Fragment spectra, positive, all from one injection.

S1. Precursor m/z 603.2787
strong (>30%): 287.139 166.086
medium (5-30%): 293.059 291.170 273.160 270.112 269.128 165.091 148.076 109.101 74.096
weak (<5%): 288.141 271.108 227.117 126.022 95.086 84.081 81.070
By mass alone: 165.091 C10H13O2+, 109.101 C8H13+, 74.096 C4H12N+. Formula: undetermined. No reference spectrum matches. Elutes at 803 s.

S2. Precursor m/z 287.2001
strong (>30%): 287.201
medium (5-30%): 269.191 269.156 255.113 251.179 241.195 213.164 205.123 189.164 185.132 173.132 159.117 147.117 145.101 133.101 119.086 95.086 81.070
Neutral losses: H2O to 269.191, 2 H2O to 251.179, CH2O2 to 241.195. By mass alone: 173.132 C13H17+, 159.117 C12H15+, 147.117 C11H15+, 145.101 C11H13+, 133.101 C10H13+, 119.086 C9H11+, 95.086 C7H11+, 81.070 C6H9+. Formula: undetermined. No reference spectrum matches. Elutes at 797 s.

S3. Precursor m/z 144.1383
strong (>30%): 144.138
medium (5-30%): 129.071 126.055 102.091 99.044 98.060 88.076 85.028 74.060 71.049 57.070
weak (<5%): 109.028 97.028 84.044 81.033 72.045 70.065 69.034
Composition C8H18NO+; not identified further. Elutes at 785 s.

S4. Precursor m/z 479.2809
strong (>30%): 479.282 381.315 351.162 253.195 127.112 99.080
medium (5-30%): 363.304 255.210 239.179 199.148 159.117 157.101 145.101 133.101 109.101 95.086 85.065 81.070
By mass alone: 159.117 C12H15+, 157.101 C12H13+, 145.101 C11H13+, 133.101 C10H13+, 127.112 C8H15O+, 109.101 C8H13+, 99.080 C6H11O+, 95.086 C7H11+, 85.065 C5H9O+, 81.070 C6H9+. Ranked ion formulas (unconfirmed): C27H43O5S+ 0.24. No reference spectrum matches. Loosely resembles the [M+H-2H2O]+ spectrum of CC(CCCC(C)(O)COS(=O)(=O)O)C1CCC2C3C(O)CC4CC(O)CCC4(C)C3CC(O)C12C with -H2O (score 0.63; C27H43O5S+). Elutes at 782 s.

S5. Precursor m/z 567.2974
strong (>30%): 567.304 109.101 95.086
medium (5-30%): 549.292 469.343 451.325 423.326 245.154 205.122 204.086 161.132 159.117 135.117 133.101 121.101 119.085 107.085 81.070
By mass alone: 161.132 C12H17+, 159.117 C12H15+, 135.117 C10H15+, 133.101 C10H13+, 121.101 C9H13+, 119.085 C9H11+, 109.101 C8H13+, 107.085 C8H11+, 95.086 C7H11+, 81.070 C6H9+. Formula: undetermined. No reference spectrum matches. Elutes at 804 s.

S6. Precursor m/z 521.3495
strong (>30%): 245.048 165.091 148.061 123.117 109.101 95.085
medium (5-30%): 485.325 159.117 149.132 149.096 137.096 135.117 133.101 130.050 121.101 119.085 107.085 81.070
Tentative composition C30H49O7+. Confidence 0.78. Elutes at 789 s.
Assigned peaks: 81.070 C6H9+; 95.085 C7H11+; 107.085 C8H11+; 109.101 C8H13+; 119.085 C9H11+; 121.101 C9H13+; 123.117 C9H15+; 133.101 C10H13+; 135.117 C10H15+; 137.096 C9H13O+; 149.096 C10H13O+; 149.132 C11H17+; 159.117 C12H15+; 165.091 C10H13O2+; 485.325 C30H45O5+ (2 H2O lost)

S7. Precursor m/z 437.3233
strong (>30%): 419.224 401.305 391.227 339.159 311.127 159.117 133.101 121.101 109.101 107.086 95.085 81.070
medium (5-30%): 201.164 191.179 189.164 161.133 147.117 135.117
By mass alone: 161.133 C12H17+, 159.117 C12H15+, 147.117 C11H15+, 135.117 C10H15+, 133.101 C10H13+, 121.101 C9H13+, 109.101 C8H13+, 107.086 C8H11+, 95.085 C7H11+, 81.070 C6H9+. Formula: undetermined. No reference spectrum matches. Elutes at 789 s.

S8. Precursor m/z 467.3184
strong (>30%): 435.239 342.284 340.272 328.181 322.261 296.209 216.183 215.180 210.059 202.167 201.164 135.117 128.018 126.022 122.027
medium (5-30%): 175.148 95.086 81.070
Tentative composition C26H44NO6+. What was isolated is the M+1 isotope of that ion. Elutes at 803 s.

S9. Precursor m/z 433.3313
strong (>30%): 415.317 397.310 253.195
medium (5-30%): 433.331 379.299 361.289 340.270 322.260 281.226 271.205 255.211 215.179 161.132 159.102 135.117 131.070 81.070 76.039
Composition C27H45O4+; not identified further. Class: Steroids and steroid derivatives. Confidence 0.99. Elutes at 798 s.
Assigned peaks: 81.070 C6H9+; 131.070 C6H11O3+; 135.117 C10H15+; 159.102 C8H15O3+; 161.132 C12H17+; 215.179 C16H23+; 255.211 C19H27+ (C8H18O4 lost); 271.205 C19H27O+ (C8H18O3 lost); 361.289 C27H37+ (H8O4 lost); 379.299 C27H39O+ (3 H2O lost); 397.310 C27H41O2+ (2 H2O lost); 433.331 C27H45O4+ precursor

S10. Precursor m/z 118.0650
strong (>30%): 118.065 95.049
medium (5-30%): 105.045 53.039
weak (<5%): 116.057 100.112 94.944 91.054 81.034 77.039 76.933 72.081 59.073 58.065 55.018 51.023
Composition C8H8N+; not identified further. Elutes at 781 s.

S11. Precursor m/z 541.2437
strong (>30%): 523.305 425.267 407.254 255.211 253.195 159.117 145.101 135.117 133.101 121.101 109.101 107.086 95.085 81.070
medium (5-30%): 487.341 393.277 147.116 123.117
By mass alone: 159.117 C12H15+, 147.116 C11H15+, 145.101 C11H13+, 135.117 C10H15+, 133.101 C10H13+, 123.117 C9H15+, 121.101 C9H13+, 109.101 C8H13+, 107.086 C8H11+, 95.085 C7H11+, 81.070 C6H9+. Formula: undetermined. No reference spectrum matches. Elutes at 804 s.

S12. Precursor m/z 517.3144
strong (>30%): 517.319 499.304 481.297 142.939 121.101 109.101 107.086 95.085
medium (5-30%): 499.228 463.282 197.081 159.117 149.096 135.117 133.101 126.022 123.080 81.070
Tentative composition C30H45O7+. A better scan would help confirm this. Confidence 0.68. Elutes at 795 s.
Assigned peaks: 81.070 C6H9+; 95.085 C7H11+; 107.086 C8H11+; 109.101 C8H13+; 121.101 C9H13+; 123.080 C8H11O+; 133.101 C10H13+; 135.117 C10H15+; 149.096 C10H13O+; 159.117 C12H15+; 197.081 C10H13O4+; 499.304 C30H43O6+ (H2O lost); 517.319 C30H45O7+ precursor

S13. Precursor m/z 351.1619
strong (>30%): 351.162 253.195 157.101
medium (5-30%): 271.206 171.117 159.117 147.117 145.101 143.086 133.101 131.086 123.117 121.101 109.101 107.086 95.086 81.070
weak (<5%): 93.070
Tentative composition C19H27O4S+. Confidence 0.54. Elutes at 783 s.
Assigned peaks: 81.070 C6H9+; 95.086 C7H11+; 107.086 C8H11+; 109.101 C8H13+; 121.101 C9H13+; 123.117 C9H15+; 131.086 C10H11+; 133.101 C10H13+; 143.086 C11H11+; 145.101 C11H13+; 147.117 C11H15+; 157.101 C12H13+ (C7H14O4S lost); 159.117 C12H15+ (C7H12O4S lost); 171.117 C13H15+ (C6H12O4S lost); 253.195 C19H25+ (H2O4S lost); 271.206 C19H27O+ (SO3 lost); 351.162 C19H27O4S+ precursor

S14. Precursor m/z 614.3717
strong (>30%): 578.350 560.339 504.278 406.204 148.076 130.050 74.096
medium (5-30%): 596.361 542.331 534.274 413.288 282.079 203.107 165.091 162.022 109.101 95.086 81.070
Tentative composition C32H56NO8S+. Confidence 0.83. Elutes at 797 s.
Assigned peaks: 74.096 C4H12N+; 81.070 C6H9+; 95.086 C7H11+; 109.101 C8H13+; 130.050 C5H8NO3+; 148.076 C9H10NO+; 162.022 C5H8NO3S+; 165.091 C10H13O2+; 203.107 C13H15O2+; 282.079 C13H16NO4S+; 542.331 C32H48NO4S+ (H8O4 lost); 560.339 C32H50NO5S+ (3 H2O lost); 578.350 C32H52NO6S+ (2 H2O lost); 596.361 C32H54NO7S+ (H2O lost)

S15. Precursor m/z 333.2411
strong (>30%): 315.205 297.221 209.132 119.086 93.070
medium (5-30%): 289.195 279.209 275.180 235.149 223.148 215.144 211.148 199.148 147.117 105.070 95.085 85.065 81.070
Tentative composition C21H33O3+. Elutes at 785 s.

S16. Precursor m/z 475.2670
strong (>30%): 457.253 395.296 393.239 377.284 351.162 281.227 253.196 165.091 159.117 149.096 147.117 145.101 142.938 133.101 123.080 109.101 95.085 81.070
Tentative composition C27H39O7+. A better scan would help confirm this. Confidence 0.63. Elutes at 786 s.
Assigned peaks: 81.070 C6H9+; 95.085 C7H11+; 109.101 C8H13+; 123.080 C8H11O+; 133.101 C10H13+; 145.101 C11H13+; 147.117 C11H15+; 149.096 C10H13O+; 159.117 C12H15+; 165.091 C10H13O2+; 253.196 C19H25+; 281.227 C21H29+ (C6H10O7 lost)

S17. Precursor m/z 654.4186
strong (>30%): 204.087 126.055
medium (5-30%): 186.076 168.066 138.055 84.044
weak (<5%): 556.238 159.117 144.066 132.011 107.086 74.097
C35H60NO10+; most likely C35H59NO10 as [M+H]+. No structure assigned. Confidence 0.72. Elutes at 793 s.
Assigned peaks: 84.044 C4H6NO+; 126.055 C6H8NO2+; 138.055 C7H8NO2+; 168.066 C8H10NO3+; 186.076 C8H12NO4+; 204.087 C8H14NO5+

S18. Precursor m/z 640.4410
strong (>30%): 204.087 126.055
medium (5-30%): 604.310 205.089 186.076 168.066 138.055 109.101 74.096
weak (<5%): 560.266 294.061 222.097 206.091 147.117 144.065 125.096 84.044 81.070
C35H62NO9+; most likely C35H61NO9 as [M+H]+. No structure assigned. Class: Steroids and steroid derivatives. Confidence 0.83. Elutes at 794 s.
Assigned peaks: 74.096 C4H12N+; 81.070 C6H9+; 84.044 C4H6NO+; 109.101 C8H13+; 126.055 C6H8NO2+; 138.055 C7H8NO2+; 147.117 C11H15+; 168.066 C8H10NO3+; 186.076 C8H12NO4+; 204.087 C8H14NO5+; 294.061 C13H12NO7+

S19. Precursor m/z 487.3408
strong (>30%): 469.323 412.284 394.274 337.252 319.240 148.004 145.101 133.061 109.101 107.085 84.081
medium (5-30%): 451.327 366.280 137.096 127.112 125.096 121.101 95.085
By mass alone: 145.101 C11H13+, 137.096 C9H13O+, 127.112 C8H15O+, 125.096 C8H13O+, 121.101 C9H13+, 109.101 C8H13+, 107.085 C8H11+, 95.085 C7H11+, 84.081 C5H10N+. Possible markers: 84.081 (lysine or pipecolate immonium). Formula: undetermined. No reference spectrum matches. Elutes at 780 s.

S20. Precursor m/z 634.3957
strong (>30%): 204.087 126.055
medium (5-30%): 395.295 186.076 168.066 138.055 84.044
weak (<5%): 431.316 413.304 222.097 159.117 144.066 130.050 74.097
Tentative composition C35H56NO9+. Confidence 0.54. Elutes at 795 s.
Assigned peaks: 74.097 C4H12N+; 84.044 C4H6NO+; 126.055 C6H8NO2+; 138.055 C7H8NO2+; 168.066 C8H10NO3+; 186.076 C8H12NO4+; 204.087 C8H14NO5+; 395.295 C27H39O2+
Chance of each structure for C35H55NO9 [M+H]+: 12% CC(=O)NC1C(OC2CCC3(C)C(CCC4C3CC(=O)C3(C)C4CC4OC5(CCC(C)CO5)C(C)C43)C2)OC(CO)C(O)C1O; 6% CC(=O)NC1C(OC2CCC3(C)C(=CCC4C3CCC3(C)C4CC4OC5(CCC(C)CO5)C(C)C43O)C2)OC(CO)C(O)C1O (in silico); 82% none of these

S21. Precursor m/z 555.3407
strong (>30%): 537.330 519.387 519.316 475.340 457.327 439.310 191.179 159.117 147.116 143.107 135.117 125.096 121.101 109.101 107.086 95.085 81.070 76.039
Neutral losses: H2O to 537.330. By mass alone: 159.117 C12H15+, 143.107 C8H15O2+, 135.117 C10H15+, 125.096 C8H13O+, 121.101 C9H13+, 109.101 C8H13+, 107.086 C8H11+, 95.085 C7H11+, 81.070 C6H9+, 76.039 C2H6NO2+. Formula: undetermined. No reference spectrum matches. Elutes at 796 s.

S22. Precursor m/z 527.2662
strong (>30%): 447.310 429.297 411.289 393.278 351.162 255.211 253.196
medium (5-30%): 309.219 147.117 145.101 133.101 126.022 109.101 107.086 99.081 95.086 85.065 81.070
Neutral losses: SO3 to 447.310. By mass alone: 147.117 C11H15+, 145.101 C11H13+, 133.101 C10H13+, 109.101 C8H13+, 107.086 C8H11+, 99.081 C6H11O+, 95.086 C7H11+, 85.065 C5H9O+, 81.070 C6H9+. Formula: undetermined. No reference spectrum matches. Elutes at 783 s.

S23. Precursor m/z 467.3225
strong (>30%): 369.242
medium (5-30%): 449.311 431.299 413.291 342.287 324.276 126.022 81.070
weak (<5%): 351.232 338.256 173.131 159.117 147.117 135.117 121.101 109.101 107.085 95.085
By mass alone: 81.070 C6H9+. Ranked ion formulas (unconfirmed): C24H43N4O5+ 0.49. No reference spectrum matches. Elutes at 782 s.

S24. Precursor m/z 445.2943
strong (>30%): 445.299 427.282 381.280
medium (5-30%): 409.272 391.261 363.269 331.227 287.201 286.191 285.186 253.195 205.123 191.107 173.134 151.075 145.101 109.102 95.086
Neutral losses: 2 H2O to 409.272, CH2O2 + H2O to 381.280. By mass alone: 145.101 C11H13+, 109.102 C8H13+, 95.086 C7H11+. Formula: undetermined. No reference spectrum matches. Elutes at 789 s.

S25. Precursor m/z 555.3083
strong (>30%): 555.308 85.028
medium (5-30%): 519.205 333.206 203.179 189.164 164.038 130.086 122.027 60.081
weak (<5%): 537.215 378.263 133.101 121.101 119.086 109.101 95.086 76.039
By mass alone: 133.101 C10H13+, 130.086 C6H12NO2+, 121.101 C9H13+, 119.086 C9H11+, 109.101 C8H13+, 95.086 C7H11+, 85.028 C4H5O2+, 76.039 C2H6NO2+, 60.081 C3H10N+. Possible markers: 85.028 (the acylcarnitine marker). Formula: undetermined. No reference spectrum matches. Elutes at 802 s.

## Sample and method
Organism or sample type: Homo sapiens
Sample metadata: material: meconium; method: LC-MS/MS positive, data-dependent MS2 setting IE1
Title: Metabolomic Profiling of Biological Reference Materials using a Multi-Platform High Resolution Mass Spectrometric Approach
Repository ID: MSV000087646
